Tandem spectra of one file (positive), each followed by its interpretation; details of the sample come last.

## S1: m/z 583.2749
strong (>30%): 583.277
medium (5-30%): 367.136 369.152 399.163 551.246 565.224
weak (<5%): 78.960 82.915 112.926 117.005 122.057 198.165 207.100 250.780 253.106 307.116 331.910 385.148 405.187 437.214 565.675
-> Ion C27H44NaO12+, likely [M+Na]+ of C27H44O12; structure open. A better scan would help confirm this. (p = 0.85). RT 4.7 min.

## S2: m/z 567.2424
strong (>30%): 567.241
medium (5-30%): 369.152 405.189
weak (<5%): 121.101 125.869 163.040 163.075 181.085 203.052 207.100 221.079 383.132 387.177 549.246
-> Best ion formula, uncertain: C26H40NaO12+. (p = 0.81). RT 4.7 min.

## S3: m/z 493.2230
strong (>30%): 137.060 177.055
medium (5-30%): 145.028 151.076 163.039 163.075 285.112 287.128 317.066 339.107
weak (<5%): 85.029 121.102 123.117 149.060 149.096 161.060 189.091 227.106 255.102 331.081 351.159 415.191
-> Best ion formula, uncertain: C29H33O7+. A better scan would help confirm this. (p = 0.79). RT 4.7 min.

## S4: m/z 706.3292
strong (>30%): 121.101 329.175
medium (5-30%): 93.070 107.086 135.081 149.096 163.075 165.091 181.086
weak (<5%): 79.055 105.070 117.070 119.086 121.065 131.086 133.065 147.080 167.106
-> Ion C32H52NO16+, likely [M+NH4]+ of C32H48O16; structure open. A better scan would help confirm this. (p = 0.73). RT 4.8 min.

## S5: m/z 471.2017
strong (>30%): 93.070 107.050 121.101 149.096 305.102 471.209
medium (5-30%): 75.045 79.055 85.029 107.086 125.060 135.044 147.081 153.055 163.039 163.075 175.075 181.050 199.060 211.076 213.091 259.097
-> Best ion formula, uncertain: C26H31O8+. (p = 0.63). RT 4.8 min.

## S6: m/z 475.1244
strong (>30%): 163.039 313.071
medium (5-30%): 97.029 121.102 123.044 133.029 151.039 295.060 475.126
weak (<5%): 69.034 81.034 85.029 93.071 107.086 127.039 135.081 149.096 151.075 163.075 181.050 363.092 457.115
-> Best ion formula, uncertain: C23H23O11+. (p = 0.78). RT 4.8 min.

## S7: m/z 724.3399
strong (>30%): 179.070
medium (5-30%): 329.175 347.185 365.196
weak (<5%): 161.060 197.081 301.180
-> Tentative formulas, best first: C32H54NO17+, score 0.88. The first would be C32H50O17 as [M+NH4]+. RT 4.9 min.

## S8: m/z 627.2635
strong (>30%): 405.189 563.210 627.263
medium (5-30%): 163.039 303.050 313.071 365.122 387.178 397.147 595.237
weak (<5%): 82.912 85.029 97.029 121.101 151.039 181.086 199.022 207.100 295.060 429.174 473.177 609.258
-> Ion C28H44NaO14+, likely [M+Na]+ of C28H44O14; structure open. Another ion of the same compound would help confirm this. (p = 0.75). RT 4.9 min.

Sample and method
Organism or sample type: Penstemon hirsutus
Mass spectrometer: Orbitrap Fusion
Material: flower
Setting: botanical garden, adult live plants
Dataset: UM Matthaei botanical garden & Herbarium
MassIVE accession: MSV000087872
